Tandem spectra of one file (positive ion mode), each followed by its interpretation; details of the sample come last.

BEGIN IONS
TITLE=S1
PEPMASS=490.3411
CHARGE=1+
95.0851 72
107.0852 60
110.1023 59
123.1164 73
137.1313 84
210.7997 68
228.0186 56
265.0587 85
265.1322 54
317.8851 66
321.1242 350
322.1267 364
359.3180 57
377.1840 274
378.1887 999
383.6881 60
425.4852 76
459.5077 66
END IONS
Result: By mass alone: 137.1313 C10H17+, 123.1164 C9H15+, 107.0852 C8H11+, 95.0851 C7H11+. Retention 36.8 min.

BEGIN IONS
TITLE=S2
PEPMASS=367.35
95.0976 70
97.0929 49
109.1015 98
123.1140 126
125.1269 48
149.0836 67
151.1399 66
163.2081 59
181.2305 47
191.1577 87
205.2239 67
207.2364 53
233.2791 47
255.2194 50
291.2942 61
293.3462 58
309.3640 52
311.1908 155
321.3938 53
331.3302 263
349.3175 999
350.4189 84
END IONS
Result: By mass alone: 109.1015 C8H13+. Retention 36.9 min.

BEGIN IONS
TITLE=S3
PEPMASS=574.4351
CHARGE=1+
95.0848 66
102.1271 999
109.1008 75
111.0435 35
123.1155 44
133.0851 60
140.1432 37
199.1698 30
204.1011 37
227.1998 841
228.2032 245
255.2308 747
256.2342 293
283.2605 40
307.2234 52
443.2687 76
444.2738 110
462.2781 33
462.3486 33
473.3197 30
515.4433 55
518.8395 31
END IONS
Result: By mass alone: 109.1008 C8H13+, 102.1271 C6H16N+, 95.0848 C7H11+. Retention 37.0 min.

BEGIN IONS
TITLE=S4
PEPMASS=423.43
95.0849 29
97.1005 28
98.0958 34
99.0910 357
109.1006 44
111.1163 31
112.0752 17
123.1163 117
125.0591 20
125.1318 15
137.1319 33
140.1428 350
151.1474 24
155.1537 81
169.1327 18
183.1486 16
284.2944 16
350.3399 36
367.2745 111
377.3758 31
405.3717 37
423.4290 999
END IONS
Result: By mass alone: 155.1537 C9H19N2+, 151.1474 C11H19+, 140.1428 C9H18N+, 137.1319 C10H17+, 123.1163 C9H15+, 111.1163 C8H15+, 109.1006 C8H13+, 99.0910 C5H11N2+, 98.0958 C6H12N+, 97.1005 C7H13+, 95.0849 C7H11+. Retention 37.1 min.

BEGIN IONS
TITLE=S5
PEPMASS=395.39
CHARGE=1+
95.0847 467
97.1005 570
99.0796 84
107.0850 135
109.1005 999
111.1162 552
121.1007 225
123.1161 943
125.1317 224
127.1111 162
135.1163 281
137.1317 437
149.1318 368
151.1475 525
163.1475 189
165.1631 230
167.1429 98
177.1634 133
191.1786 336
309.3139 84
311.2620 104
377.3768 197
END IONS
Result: By mass alone: 167.1429 C11H19O+, 165.1631 C12H21+, 163.1475 C12H19+, 151.1475 C11H19+, 149.1318 C11H17+, 137.1317 C10H17+, 135.1163 C10H15+, 125.1317 C9H17+, 123.1161 C9H15+, 121.1007 C9H13+, 111.1162 C8H15+, 109.1005 C8H13+, 107.0850 C8H11+, 97.1005 C7H13+, 95.0847 C7H11+. Retention 37.1 min.

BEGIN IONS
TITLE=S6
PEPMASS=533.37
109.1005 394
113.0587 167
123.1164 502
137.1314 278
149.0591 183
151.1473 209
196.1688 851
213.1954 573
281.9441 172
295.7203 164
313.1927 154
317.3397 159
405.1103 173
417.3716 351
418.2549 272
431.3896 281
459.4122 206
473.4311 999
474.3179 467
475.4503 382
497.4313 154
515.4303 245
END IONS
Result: By mass alone: 151.1473 C11H19+, 137.1314 C10H17+, 123.1164 C9H15+, 109.1005 C8H13+. Retention 37.5 min.

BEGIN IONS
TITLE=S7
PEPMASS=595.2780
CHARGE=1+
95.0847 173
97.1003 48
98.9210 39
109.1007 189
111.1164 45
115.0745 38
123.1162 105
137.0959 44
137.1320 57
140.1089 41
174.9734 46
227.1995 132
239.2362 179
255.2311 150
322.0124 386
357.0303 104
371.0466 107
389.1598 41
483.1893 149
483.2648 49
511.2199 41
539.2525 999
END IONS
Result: By mass alone: 137.1320 C10H17+, 123.1162 C9H15+, 109.1007 C8H13+, 95.0847 C7H11+. Retention 37.5 min.

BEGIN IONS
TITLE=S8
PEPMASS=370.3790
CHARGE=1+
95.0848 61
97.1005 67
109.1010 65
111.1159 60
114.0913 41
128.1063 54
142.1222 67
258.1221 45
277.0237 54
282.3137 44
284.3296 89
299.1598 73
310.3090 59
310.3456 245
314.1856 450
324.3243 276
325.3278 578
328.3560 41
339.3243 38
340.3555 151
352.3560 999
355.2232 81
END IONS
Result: By mass alone: 111.1159 C8H15+, 109.1010 C8H13+, 97.1005 C7H13+, 95.0848 C7H11+. Retention 37.7 min.

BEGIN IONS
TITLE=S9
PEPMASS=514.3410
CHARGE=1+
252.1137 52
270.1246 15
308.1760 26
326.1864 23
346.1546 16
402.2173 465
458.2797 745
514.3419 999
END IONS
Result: No confident match or formula. Retention 37.8 min.

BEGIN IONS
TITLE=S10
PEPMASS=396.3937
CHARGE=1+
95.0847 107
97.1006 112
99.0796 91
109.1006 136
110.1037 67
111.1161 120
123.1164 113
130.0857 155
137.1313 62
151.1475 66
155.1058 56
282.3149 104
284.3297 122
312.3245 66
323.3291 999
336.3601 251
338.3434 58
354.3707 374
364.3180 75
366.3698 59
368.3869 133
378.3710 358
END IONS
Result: By mass alone: 151.1475 C11H19+, 137.1313 C10H17+, 123.1164 C9H15+, 111.1161 C8H15+, 109.1006 C8H13+, 97.1006 C7H13+, 95.0847 C7H11+. Retention 38.2 min.

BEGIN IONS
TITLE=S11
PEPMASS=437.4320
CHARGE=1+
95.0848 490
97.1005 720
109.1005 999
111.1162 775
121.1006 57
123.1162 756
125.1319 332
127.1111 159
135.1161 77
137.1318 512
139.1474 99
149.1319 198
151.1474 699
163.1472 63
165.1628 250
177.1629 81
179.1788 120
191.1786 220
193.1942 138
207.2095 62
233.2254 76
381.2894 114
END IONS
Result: By mass alone: 165.1628 C12H21+, 163.1472 C12H19+, 151.1474 C11H19+, 149.1319 C11H17+, 139.1474 C10H19+, 137.1318 C10H17+, 135.1161 C10H15+, 125.1319 C9H17+, 123.1162 C9H15+, 121.1006 C9H13+, 111.1162 C8H15+, 109.1005 C8H13+, 97.1005 C7H13+, 95.0848 C7H11+. Retention 38.5 min.

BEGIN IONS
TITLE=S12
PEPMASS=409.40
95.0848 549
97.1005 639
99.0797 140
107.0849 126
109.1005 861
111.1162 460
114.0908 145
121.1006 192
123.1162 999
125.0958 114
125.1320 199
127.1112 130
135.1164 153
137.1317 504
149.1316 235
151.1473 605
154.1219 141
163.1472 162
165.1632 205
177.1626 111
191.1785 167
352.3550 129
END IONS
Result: By mass alone: 165.1632 C12H21+, 163.1472 C12H19+, 151.1473 C11H19+, 149.1316 C11H17+, 137.1317 C10H17+, 135.1164 C10H15+, 125.1320 C9H17+, 125.0958 C8H13O+, 123.1162 C9H15+, 121.1006 C9H13+, 111.1162 C8H15+, 109.1005 C8H13+, 107.0849 C8H11+, 97.1005 C7H13+, 95.0848 C7H11+. Retention 38.5 min.

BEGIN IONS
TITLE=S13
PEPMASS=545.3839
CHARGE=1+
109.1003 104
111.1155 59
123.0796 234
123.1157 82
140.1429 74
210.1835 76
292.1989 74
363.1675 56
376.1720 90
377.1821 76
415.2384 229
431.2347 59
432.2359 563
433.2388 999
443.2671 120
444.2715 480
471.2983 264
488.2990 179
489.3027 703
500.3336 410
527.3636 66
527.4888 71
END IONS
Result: By mass alone: 140.1429 C9H18N+, 123.1157 C9H15+, 111.1155 C8H15+, 109.1003 C8H13+. Retention 38.6 min.

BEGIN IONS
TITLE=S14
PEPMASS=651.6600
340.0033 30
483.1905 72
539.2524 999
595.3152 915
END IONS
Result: Best ion formula, uncertain: C42H85N2O2+. The selected precursor is its M+2 isotope peak. Retention 38.6 min.

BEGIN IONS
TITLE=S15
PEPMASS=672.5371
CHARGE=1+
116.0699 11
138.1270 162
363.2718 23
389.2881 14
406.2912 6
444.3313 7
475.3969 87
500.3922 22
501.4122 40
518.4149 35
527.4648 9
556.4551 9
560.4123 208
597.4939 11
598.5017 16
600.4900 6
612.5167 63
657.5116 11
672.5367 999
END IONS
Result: By mass alone: 138.1270 C9H16N+, 116.0699 C5H10NO2+. Retention 38.7 min.

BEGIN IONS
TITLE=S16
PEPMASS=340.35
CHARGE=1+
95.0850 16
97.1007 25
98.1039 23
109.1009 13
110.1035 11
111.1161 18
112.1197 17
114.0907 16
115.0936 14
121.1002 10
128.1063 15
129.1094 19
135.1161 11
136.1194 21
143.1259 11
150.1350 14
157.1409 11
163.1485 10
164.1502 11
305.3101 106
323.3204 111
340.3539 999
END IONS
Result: By mass alone: 135.1161 C10H15+, 121.1002 C9H13+, 111.1161 C8H15+, 109.1009 C8H13+, 97.1007 C7H13+, 95.0850 C7H11+. Retention 38.8 min.

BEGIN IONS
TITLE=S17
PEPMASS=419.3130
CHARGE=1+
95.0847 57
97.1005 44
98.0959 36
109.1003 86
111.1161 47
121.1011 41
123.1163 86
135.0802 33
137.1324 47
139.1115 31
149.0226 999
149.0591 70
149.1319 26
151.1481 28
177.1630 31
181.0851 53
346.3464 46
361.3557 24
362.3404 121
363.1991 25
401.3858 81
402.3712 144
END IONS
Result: By mass alone: 123.1163 C9H15+, 109.1003 C8H13+, 95.0847 C7H11+. Retention 38.8 min.

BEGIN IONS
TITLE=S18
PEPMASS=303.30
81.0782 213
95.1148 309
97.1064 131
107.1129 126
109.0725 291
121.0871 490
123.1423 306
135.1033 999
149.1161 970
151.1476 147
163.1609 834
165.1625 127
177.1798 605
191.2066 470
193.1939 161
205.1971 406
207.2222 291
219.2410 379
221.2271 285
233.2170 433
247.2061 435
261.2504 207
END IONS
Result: No confident match or formula. Retention 38.8 min.

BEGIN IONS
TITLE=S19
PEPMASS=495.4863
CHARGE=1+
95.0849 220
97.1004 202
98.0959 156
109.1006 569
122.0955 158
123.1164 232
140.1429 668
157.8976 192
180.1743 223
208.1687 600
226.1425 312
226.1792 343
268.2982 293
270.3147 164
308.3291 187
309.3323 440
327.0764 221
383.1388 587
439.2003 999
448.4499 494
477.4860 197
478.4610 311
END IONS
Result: By mass alone: 140.1429 C9H18N+, 123.1164 C9H15+, 122.0955 C8H12N+, 109.1006 C8H13+, 98.0959 C6H12N+, 97.1004 C7H13+, 95.0849 C7H11+. Retention 38.9 min.

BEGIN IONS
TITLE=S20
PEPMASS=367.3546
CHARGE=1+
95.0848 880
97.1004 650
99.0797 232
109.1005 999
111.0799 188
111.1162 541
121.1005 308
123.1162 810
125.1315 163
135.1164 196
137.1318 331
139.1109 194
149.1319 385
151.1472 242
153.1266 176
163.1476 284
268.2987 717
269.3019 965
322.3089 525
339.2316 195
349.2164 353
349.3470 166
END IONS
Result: By mass alone: 163.1476 C12H19+, 151.1472 C11H19+, 149.1319 C11H17+, 137.1318 C10H17+, 135.1164 C10H15+, 125.1315 C9H17+, 123.1162 C9H15+, 121.1005 C9H13+, 111.1162 C8H15+, 109.1005 C8H13+, 97.1004 C7H13+, 95.0848 C7H11+. Retention 39.1 min.

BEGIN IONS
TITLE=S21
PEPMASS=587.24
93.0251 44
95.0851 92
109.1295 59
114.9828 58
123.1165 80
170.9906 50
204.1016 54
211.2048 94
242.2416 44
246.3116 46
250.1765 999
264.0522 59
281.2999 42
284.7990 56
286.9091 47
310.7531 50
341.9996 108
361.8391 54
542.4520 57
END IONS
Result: By mass alone: 123.1165 C9H15+, 95.0851 C7H11+. Retention 39.1 min.

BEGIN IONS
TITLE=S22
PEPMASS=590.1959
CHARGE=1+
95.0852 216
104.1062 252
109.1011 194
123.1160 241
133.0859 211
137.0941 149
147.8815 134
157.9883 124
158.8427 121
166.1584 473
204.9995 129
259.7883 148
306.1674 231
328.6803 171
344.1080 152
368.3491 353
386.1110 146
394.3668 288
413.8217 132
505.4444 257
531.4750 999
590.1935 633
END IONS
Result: By mass alone: 166.1584 C11H20N+, 133.0859 C6H13O3+, 123.1160 C9H15+, 109.1011 C8H13+, 104.1062 C5H14NO+, 95.0852 C7H11+. Retention 39.2 min.

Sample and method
Source: Homo sapiens
Instrument: LTQ Orbitrap Velos
Preparation in this study: MPLEx chloroform/methanol extraction, lipid (organic) phase analysed by LC-MS/MS on LTQ Orbitrap Velos, HSS T3 column, positive mode.
Treatment: icMERS-CoV infection
Method: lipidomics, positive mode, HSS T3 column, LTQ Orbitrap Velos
Time: 48 h
Extract: MPLEx chloroform phase (lipids)
Material: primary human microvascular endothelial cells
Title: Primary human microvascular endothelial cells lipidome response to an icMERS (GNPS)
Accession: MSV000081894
